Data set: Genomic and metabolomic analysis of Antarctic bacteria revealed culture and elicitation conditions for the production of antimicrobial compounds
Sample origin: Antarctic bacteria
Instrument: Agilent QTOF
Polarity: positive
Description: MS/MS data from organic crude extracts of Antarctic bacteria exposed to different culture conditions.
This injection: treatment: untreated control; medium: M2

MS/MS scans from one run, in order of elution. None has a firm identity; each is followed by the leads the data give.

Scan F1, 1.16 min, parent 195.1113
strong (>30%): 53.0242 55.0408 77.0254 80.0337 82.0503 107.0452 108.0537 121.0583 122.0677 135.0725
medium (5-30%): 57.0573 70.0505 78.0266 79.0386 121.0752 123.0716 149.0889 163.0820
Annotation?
Best ion formula, uncertain: C10H15N2O2+. This scan alone may not settle the call. Some main peaks are unassigned, so the spectrum may be mixed.

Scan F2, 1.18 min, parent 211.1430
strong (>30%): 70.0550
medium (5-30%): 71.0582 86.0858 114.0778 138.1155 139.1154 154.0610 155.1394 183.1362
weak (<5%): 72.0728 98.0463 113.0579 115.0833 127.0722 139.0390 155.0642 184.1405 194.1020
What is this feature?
Best ion formula, uncertain: C11H19N2O2+. This scan alone may not settle the call. Some main peaks are unassigned, so the spectrum may be mixed.

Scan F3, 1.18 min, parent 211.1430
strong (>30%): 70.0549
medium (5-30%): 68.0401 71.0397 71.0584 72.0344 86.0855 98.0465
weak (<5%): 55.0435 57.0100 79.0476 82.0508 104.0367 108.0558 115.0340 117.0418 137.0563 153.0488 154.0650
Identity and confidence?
Best ion formula, uncertain: C11H19N2O2+. This scan alone may not settle the call. Some main peaks are unassigned, so the spectrum may be mixed.

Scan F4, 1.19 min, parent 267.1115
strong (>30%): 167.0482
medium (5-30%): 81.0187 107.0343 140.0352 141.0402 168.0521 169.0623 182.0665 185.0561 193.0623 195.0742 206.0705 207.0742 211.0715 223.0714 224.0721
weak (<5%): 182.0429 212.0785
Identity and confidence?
Best ion formula, uncertain: C16H15N2O2+. Estimated probability 0.51.
Annotated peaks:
m/z 167.0482 C12H7O+
m/z 193.0623 C14H9O+
m/z 224.0721 C14H10NO2+

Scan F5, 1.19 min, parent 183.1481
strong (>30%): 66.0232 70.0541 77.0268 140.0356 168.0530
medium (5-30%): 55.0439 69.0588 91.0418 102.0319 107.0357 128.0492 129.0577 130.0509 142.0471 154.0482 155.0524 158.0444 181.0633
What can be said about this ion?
Best ion formula, uncertain: C10H19N2O+. This scan alone may not settle the call. Some main peaks are unassigned, so the spectrum may be mixed.

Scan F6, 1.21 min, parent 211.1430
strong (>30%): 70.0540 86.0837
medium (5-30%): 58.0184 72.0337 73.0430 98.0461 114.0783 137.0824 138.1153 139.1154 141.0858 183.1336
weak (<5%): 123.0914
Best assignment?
Likely formula C11H18N2O2 ([M+H]+, ion C11H19N2O2+). This scan alone may not settle the call. Estimated probability 0.81.
Annotated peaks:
m/z 123.0914 C7H11N2+

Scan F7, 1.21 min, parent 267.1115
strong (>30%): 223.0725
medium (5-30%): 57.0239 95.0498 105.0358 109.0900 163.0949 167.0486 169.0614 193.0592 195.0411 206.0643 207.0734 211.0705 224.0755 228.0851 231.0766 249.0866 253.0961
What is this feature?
Best ion formula, uncertain: C16H15N2O2+. Estimated probability 0.86.
Annotated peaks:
m/z 95.0498 C6H7O+
m/z 167.0486 C12H7O+
m/z 223.0725 C15H11O2+
m/z 253.0961 C15H13N2O2+

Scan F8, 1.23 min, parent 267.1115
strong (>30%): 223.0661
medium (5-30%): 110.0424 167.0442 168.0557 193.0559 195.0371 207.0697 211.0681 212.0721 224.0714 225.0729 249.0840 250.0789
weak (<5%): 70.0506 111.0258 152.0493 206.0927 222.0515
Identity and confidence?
Best ion formula, uncertain: C16H15N2O2+. This scan alone may not settle the call. Some main peaks are unassigned, so the spectrum may be mixed.

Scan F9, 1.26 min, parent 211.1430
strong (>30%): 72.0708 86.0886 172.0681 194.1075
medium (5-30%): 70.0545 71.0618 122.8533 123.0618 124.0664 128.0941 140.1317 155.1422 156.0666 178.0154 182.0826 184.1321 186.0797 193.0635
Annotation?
The ion is C11H19N2O2+. This scan alone may not settle the call.

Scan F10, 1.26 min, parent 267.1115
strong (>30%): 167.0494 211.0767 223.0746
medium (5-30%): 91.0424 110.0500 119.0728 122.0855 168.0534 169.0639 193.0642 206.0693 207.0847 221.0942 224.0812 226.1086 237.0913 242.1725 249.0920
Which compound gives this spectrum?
Best ion formula, uncertain: C16H15N2O2+. Estimated probability 0.59.
Annotated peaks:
m/z 167.0494 C12H7O+
m/z 169.0639 C12H9O+
m/z 193.0642 C14H9O+
m/z 211.0767 C14H11O2+
m/z 223.0746 C15H11O2+

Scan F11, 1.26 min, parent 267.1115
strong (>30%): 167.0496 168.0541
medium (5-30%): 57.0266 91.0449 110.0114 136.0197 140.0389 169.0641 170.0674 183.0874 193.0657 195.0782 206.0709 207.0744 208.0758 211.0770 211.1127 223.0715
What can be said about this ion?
Likely formula C16H14N2O2 ([M+H]+, ion C16H15N2O2+). This scan alone may not settle the call. Estimated probability 0.74.
Annotated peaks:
m/z 167.0496 C12H7O+
m/z 169.0641 C12H9O+
m/z 193.0657 C14H9O+
m/z 195.0782 C14H11O+
m/z 208.0758 C14H10NO+
m/z 211.1127 C15H15O+

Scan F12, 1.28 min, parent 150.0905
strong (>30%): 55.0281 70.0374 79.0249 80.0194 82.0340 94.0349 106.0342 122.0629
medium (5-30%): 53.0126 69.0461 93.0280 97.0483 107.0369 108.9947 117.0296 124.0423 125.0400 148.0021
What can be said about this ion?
Best ion formula, uncertain: C9H12NO+. This scan alone may not settle the call. Some main peaks are unassigned, so the spectrum may be mixed.

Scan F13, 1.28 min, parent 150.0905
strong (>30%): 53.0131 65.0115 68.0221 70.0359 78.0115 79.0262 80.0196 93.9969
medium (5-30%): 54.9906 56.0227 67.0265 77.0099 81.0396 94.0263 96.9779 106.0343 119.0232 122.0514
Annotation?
Best ion formula, uncertain: C9H12NO+. This scan alone may not settle the call. Some main peaks are unassigned, so the spectrum may be mixed.

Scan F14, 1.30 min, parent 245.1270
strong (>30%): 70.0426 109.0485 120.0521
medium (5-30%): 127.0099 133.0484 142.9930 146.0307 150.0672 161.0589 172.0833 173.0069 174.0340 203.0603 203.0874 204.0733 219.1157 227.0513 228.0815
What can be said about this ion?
The ion is C14H17N2O2+. This scan alone may not settle the call.

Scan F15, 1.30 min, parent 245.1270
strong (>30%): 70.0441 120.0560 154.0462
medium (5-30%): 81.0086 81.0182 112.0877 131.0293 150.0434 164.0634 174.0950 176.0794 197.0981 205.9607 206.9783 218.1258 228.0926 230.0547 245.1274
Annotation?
The ion is C14H17N2O2+. This scan alone may not settle the call. Some main peaks are unassigned, so the spectrum may be mixed.

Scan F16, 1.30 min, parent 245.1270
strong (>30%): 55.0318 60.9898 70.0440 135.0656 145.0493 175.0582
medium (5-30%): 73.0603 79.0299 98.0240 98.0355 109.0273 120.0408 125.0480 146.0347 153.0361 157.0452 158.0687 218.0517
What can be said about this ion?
The ion is C14H17N2O2+. This scan alone may not settle the call. Some main peaks are unassigned, so the spectrum may be mixed.

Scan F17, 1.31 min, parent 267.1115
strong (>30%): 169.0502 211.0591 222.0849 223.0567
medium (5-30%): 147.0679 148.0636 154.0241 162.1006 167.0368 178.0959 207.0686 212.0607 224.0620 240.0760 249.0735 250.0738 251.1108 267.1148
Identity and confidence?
Best ion formula, uncertain: C16H15N2O2+. This scan alone may not settle the call. Some main peaks are unassigned, so the spectrum may be mixed.

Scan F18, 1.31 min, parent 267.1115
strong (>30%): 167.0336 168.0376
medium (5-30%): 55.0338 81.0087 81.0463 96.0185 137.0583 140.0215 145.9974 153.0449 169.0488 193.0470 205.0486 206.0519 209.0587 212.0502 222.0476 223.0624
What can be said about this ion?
Best ion formula, uncertain: C16H15N2O2+. This scan alone may not settle the call. Some main peaks are unassigned, so the spectrum may be mixed.

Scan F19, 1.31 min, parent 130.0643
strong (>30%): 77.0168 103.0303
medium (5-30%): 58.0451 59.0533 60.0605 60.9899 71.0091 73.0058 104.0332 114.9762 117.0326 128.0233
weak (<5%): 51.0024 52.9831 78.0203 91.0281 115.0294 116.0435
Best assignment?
Best ion formula, uncertain: C9H8N+. This scan alone may not settle the call.

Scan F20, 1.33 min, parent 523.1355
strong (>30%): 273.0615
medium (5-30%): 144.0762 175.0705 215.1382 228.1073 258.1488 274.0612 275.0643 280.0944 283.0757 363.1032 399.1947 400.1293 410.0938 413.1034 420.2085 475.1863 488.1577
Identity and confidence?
Formula candidates: C23H27N2O10S+ (82% of fragment height).

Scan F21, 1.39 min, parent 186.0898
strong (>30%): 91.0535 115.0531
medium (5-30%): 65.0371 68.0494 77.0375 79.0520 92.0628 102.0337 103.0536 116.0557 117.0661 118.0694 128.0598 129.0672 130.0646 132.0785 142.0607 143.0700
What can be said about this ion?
Formula candidates: C12H12NO+ (57% of fragment height). If C12H12NO+: peaks explained: 130.0646 C9H8N+, 115.0531 C9H7+, 103.0536 C8H7+, 102.0337 C7H4N+, 91.0535 C7H7+, 77.0375 C6H5+, 68.0494 C4H6N+, 65.0371 C5H5+.

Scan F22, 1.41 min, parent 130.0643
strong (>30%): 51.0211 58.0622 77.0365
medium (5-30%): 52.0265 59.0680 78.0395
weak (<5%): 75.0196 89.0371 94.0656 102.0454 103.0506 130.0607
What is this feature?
The ion is C9H8N+. This scan alone may not settle the call. Some main peaks are unassigned, so the spectrum may be mixed.

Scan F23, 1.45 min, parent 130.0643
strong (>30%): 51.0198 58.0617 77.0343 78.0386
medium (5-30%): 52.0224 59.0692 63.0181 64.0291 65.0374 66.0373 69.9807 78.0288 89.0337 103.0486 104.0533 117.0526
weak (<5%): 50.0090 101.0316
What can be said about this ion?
The ion is C9H8N+. This scan alone may not settle the call. Some main peaks are unassigned, so the spectrum may be mixed.

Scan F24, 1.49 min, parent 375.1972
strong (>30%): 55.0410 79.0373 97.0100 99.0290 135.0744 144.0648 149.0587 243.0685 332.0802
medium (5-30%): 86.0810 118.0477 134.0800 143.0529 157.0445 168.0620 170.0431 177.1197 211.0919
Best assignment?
Fragments with one fitting formula: 134.0800 C5H12NO3+, 79.0373 C2H7O3+.

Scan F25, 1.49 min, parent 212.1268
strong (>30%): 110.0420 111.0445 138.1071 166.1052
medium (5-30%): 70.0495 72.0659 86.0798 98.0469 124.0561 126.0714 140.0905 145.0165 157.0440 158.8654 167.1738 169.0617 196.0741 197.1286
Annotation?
Best ion formula, uncertain: C11H18NO3+. This scan alone may not settle the call.
